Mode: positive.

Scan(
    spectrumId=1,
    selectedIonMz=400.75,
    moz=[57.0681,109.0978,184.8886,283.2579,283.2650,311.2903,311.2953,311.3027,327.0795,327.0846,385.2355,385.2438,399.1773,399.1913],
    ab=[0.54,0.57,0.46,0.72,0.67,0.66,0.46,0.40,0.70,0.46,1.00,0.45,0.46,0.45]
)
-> No annotation. Eluted at 26.1 min.

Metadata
Study organism: Water
Material: drinking water passive sampler extract
Method: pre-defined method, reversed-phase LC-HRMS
